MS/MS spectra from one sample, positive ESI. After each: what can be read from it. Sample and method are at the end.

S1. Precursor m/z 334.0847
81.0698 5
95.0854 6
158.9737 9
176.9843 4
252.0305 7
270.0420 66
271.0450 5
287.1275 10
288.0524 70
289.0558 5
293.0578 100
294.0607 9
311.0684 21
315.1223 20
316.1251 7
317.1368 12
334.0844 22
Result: Small ions: 95.0854 C7H11+, 81.0698 C6H9+. No formula scored well. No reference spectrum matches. Retention 3.9 min.

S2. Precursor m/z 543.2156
72.0808 4 C4H10N+
100.0756 29 C5H10NO+
111.0440 13 C6H7O2+
128.0704 4 C6H10NO2+
168.0629 41 C6H11NNaO3+
193.0470 10 C8H10NaO4+
197.0483 6
215.0588 12
222.0735 3 C9H13NNaO4+
253.0679 28 C10H14NaO6+
272.0802 13
285.0791 4
303.0898 30
321.1003 27
329.0689 4 C8H18NaO12+
338.1204 23 C14H21NNaO7+
347.0793 30
365.0900 54
388.1060 9
398.1413 83 C16H25NNaO9+
399.1449 8
404.1015 3
483.1932 6 C20H32N2NaO10+ (loss of C2H4O2)
500.1945 3
543.2152 100 C22H36N2NaO12+ precursor
Result: Likely formula C22H36N2O12 ([M+Na]+, ion C22H36N2NaO12+). This ion alone may not settle the call. (p = 0.72). Retention 4.0 min.

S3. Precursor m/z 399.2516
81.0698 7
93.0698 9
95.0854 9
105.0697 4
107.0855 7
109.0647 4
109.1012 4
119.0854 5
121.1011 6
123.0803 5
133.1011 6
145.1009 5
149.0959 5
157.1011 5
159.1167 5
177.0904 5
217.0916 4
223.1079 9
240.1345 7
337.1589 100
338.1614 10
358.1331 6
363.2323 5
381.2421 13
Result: Tentative composition C25H35O4+. This scan alone may not settle the call. Much of the strong signal is not assigned to this ion. Retention 3.9 min.

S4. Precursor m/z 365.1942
67.0543 3 C5H7+
74.0963 15
81.0698 8 C6H9+
93.0698 3 C7H9+
95.0489 4 C6H7O+
95.0854 6 C7H11+
97.1011 4 C7H13+
99.0801 3 C6H11O+
107.0854 6 C8H11+
109.1011 7 C8H13+
119.0854 6 C9H11+
121.1011 5 C9H13+
123.0438 10 C7H7O2+
125.0960 6 C8H13O+
133.1010 3 C10H13+
141.0544 5 C7H9O3+
145.1009 4 C11H13+
147.1166 4 C11H15+
163.0726 4 C8H12NaO2+
168.1020 3
177.0891 3 C9H14NaO2+
187.1476 4 C14H19+
189.1635 8 C14H21+
193.0493 6 C10H9O4+
205.0493 6
215.1272 25 C11H19O4+
221.1162 7 C13H17O3+
231.0106 4
231.1374 3 C15H19O2+
249.1464 3 C13H22NaO3+
275.1273 4
311.2001 4
329.2104 13
347.1826 9 C18H28NaO5+ (loss of H2O)
347.2204 8
365.1928 100 C18H30NaO6+ precursor
Result: Likely formula C18H30O6 ([M+Na]+, ion C18H30NaO6+). This scan alone may not settle the call. (p = 0.89). Retention 4.0 min.
Structure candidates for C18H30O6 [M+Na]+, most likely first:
- 2,3-Dinor-TXB2 (LMFA03030003), CCCCCC(O)C=CC1OC(O)CC(O)C1CC=CCC(=O)O 0.13
- 2,3-Dinor-6-keto-prostaglandin F1 a, CCCCCC(O)C=CC1C(O)CC(O)C1CC(=O)CCC(=O)O 0.05
- CCC=CCC1OC(C(O)C=CC(O)CCCCC(=O)O)CC1O 0.03
- CCC(O)C=CC1OC(C(O)CC=CCCCCC(=O)O)CC1O (in silico) 0.03
- not listed 0.76

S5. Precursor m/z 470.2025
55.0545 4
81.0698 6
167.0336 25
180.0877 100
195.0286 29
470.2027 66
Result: Small ions: 81.0698 C6H9+. No formula scored well. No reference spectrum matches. Retention 3.9 min.

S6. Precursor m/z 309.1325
81.0698 47 C6H9+
85.0647 100 C5H9O+
95.0854 5 C7H11+
99.0803 91 C6H11O+
113.0595 56 C6H9O2+
123.0439 11 C7H7O2+
151.0388 4 C8H7O3+
159.1016 6 C8H15O3+
177.0542 7 C10H9O3+
193.0493 9 C10H9O4+
205.0494 20 C11H9O4+
207.0285 18 C10H7O5+
238.0861 6
241.0858 6 C15H13O3+ (loss of CH8O3)
244.1048 10
249.0537 5
263.0912 8 C14H15O5+ (loss of C2H6O)
266.0808 26
267.0844 7
272.1002 7
273.1118 7 C16H17O4+ (loss of 2 H2O)
286.0865 13
291.1215 7 C16H19O5+ (loss of H2O)
309.1308 42 C16H21O6+ precursor
Result: [M+H]+ of C16H20O6; probably 11-Hydroxycurvularin, CC1CCCC(O)CC(=O)c2c(O)cc(O)cc2CC(=O)O1 or a near isomer. (p = 0.75). Retention 3.9 min.
Structure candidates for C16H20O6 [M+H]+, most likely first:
- 11-Hydroxycurvularin, CC1CCCC(O)CC(=O)c2c(O)cc(O)cc2CC(=O)O1 0.35
- Curvulone C, CC1CCCC(CC(=O)c2c(O)cc(O)cc2CC(=O)O)O1 0.21
- CC1CCCC(O)CC(=O)Cc2cc(O)cc(O)c2C(=O)O1 0.05
- not listed 0.39

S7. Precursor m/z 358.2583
62.0602 5 C2H8NO+
81.0698 5 C6H9+
101.0232 5 C4H5O3+
102.0912 100 C5H12NO+
123.1167 18 C9H15+
128.1068 4 C7H14NO+
358.2582 51 C19H36NO5+ precursor
Result: Tentative composition C19H36NO5+. (p = 0.61). Retention 3.9 min.
Structure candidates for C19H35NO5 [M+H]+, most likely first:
- CCCCOC(=O)CCC(=O)OC1CC(C)(C)N(CCO)C(C)(C)C1 (in silico) 0.12
- not listed 0.88

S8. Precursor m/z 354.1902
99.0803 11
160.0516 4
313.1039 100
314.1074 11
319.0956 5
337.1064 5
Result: Ion formula C18H28NO6+; adduct and structure open. This scan alone may not settle the call. Much of the strong signal is not assigned to this ion. Retention 4.0 min.

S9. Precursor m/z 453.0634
81.0707 8
95.0854 12
98.0963 9
122.0268 4
123.0439 4 C7H7O2+
123.0803 20
164.0372 4
167.0336 8 C8H7O4+
169.0494 6 C8H9O4+
193.0494 12 C10H9O4+
195.0286 10 C9H7O5+
259.0964 9
273.1115 8
286.0620 12 C19H10O3+•
287.0697 92 C19H11O3+
288.0748 16
291.1223 26
313.1041 29
314.0570 7
314.1077 6
315.0647 44 C20H11O4+
316.0716 31 C20H12O4+•
333.0756 14 C20H13O5+
343.0412 12 C21H11O3S+
371.0364 31
372.0399 5
389.0470 7 C22H13O5S+ (loss of CH2O2 + H2O)
399.0312 9
417.0421 9 C23H13O6S+ (loss of 2 H2O)
435.0524 100 C23H15O7S+ (loss of H2O)
436.0556 15
453.0609 8 C23H17O8S+ precursor
Result: Likely formula C23H16O8S ([M+H]+, ion C23H17O8S+). (p = 0.74). Retention 3.9 min.

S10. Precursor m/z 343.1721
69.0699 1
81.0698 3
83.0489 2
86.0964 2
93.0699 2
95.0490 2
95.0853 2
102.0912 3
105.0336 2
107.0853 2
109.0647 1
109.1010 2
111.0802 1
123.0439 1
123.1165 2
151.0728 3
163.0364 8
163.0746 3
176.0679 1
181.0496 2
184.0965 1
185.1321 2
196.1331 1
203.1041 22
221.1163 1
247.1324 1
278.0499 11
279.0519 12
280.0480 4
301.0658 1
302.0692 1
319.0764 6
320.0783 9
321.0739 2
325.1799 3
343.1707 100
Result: Small ions: 123.1165 C9H15+, 123.0439 C7H7O2+, 111.0802 C7H11O+, 109.1010 C8H13+, 109.0647 C7H9O+, 107.0853 C8H11+, 102.0912 C5H12NO+, 95.0853 C7H11+, 95.0490 C6H7O+, 93.0699 C7H9+, 86.0964 C5H12N+, 83.0489 C5H7O+, 81.0698 C6H9+, 69.0699 C5H9+. No formula scored well. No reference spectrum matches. Retention 3.9 min.

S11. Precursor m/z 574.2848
81.0698 15 C6H9+
84.0807 13 C5H10N+
99.0439 14 C5H7O2+
102.0912 12 C5H12NO+
115.0388 12 C5H7O3+
123.1166 41 C9H15+
145.0493 4 C6H9O4+
159.0650 83 C7H11O4+
176.0916 5 C7H14NO4+
216.1228 100 C10H18NO4+
217.1263 5
242.1382 5 C12H20NO4+
360.1646 55 C16H26NO8+
361.1681 5
574.2855 34 C27H44NO12+ precursor
Result: Tentative composition C27H44NO12+. (p = 0.78). Retention 3.9 min.

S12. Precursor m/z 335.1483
81.0698 4 C6H9+
130.0650 7
133.0645 4 C9H9O+
177.0904 8 C11H13O2+
229.0494 4
229.9590 5
234.1485 7
261.1117 5 C15H17O4+ (loss of C3H6O2)
270.0419 19
271.0449 9
271.1321 11 C17H19O3+ (loss of CH2O2 + H2O)
273.1120 5 C16H17O4+ (loss of C2H6O2)
288.0524 20
289.0576 10
289.1066 39 C16H17O5+ (loss of C2H6O)
289.1426 25 C17H21O4+ (loss of CH2O2)
293.0578 27
294.0606 17
299.1267 21 C18H19O4+ (loss of 2 H2O)
311.0683 5
317.1045 4
317.1375 100 C18H21O5+ (loss of H2O)
318.1408 12
335.1476 26 C18H23O6+ precursor
Result: Likely formula C18H22O6 ([M+H]+, ion C18H23O6+). (p = 0.81). Retention 4.0 min.
Structure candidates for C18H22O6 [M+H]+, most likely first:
- CCc1oc(=O)cc2c1CC1OC(=O)C3(C)CC(O)C(O)C2(C)C13 0.05
- CCc1oc(=O)cc2c1CC1OC(=O)C3(C)C(O)CC(O)C2(C)C13 0.03
- CC(O)c1oc(=O)cc2c1CC1OC(=O)C3(C)CCC(O)C2(C)C13 0.03
- not listed 0.89

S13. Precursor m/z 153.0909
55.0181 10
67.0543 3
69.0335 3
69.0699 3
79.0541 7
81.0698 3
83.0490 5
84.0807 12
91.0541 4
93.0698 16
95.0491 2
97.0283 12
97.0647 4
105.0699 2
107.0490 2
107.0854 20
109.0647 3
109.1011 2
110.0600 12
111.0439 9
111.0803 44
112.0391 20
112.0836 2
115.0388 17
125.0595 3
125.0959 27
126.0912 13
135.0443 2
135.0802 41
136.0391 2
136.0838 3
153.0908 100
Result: Mass differences fit H2O to 135.0802, CO to 125.0959, C2H2O to 111.0803, CH2O2 to 107.0854. Small ions: 135.0802 C9H11O+, 125.0959 C8H13O+, 125.0595 C7H9O2+, 111.0803 C7H11O+, 111.0439 C6H7O2+, 110.0600 C6H8NO+, 109.0647 C7H9O+, 107.0854 C8H11+, 97.0647 C6H9O+, 97.0283 C5H5O2+, 95.0491 C6H7O+, 93.0698 C7H9+, 91.0541 C7H7+, 84.0807 C5H10N+, 83.0490 C5H7O+, 81.0698 C6H9+, 79.0541 C6H7+, 69.0699 C5H9+, 69.0335 C4H5O+, 67.0543 C5H7+, 55.0181 C3H3O+. No formula scored well. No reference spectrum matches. Retention 3.9 min.

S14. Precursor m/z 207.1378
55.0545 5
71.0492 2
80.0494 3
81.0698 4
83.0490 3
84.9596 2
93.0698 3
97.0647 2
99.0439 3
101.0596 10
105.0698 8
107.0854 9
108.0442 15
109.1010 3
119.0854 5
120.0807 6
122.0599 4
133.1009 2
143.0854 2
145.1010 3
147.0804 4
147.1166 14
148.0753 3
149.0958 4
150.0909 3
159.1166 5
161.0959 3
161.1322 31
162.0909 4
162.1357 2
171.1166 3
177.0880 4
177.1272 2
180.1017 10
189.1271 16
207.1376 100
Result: Mass differences fit H2O to 189.1271, 2 H2O to 171.1166, CH2O2 to 161.1322, C2H4O2 to 147.1166. Small ions: 161.1322 C12H17+, 159.1166 C12H15+, 150.0909 C9H12NO+, 149.0958 C10H13O+, 147.1166 C11H15+, 145.1010 C11H13+, 133.1009 C10H13+, 119.0854 C9H11+, 109.1010 C8H13+, 107.0854 C8H11+, 105.0698 C8H9+, 101.0596 C5H9O2+, 99.0439 C5H7O2+, 97.0647 C6H9O+, 93.0698 C7H9+, 83.0490 C5H7O+, 81.0698 C6H9+, 71.0492 C4H7O+, 55.0545 C4H7+. No formula scored well. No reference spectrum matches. Retention 3.9 min.

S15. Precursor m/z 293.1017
55.0545 5 C4H7+
81.0698 68 C6H9+
82.0731 35
99.0803 100 C6H11O+
100.0836 55
201.0907 5 C13H13O2+ (loss of C2H4O4)
213.0906 4 C14H13O2+ (loss of CH4O4)
229.0856 20 C14H13O3+ (loss of CH2O2 + H2O)
231.1012 5 C14H15O3+ (loss of CH2O3)
239.0697 6 C15H11O3+ (loss of 3 H2O)
257.0805 77 C15H13O4+ (loss of 2 H2O)
258.0839 6
275.0912 22 C15H15O5+ (loss of H2O)
Result: Likely Altenuene, COc1cc(O)c2c(c1)C1=CC(O)C(O)CC1(C)OC2=O (C15H16O6, [M+H]+). (p = 0.78). Retention 4.0 min.
Structure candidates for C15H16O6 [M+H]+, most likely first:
- Altenuene, COc1cc(O)c2c(c1)C1=CC(O)C(O)CC1(C)OC2=O 0.78
- not listed 0.22

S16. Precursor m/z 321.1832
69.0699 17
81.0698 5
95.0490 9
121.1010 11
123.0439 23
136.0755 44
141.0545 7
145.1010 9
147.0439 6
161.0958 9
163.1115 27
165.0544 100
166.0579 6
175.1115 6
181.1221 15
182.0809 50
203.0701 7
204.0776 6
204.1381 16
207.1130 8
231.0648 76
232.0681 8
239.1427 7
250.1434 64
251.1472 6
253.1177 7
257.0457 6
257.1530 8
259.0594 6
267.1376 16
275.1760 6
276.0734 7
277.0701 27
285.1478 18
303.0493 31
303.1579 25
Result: Small ions: 163.1115 C11H15O+, 145.1010 C11H13+, 123.0439 C7H7O2+, 121.1010 C9H13+, 95.0490 C6H7O+, 81.0698 C6H9+, 69.0699 C5H9+. No formula scored well. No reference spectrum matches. Retention 4.0 min.

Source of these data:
Source: Alternaria
Instrument: Q Exactive
Extract: ethyl acetate
Method: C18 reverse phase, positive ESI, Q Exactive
Material: fungal culture extract
Time: 3 weeks
Data set: Chemical and Genetic Fungal Diversity
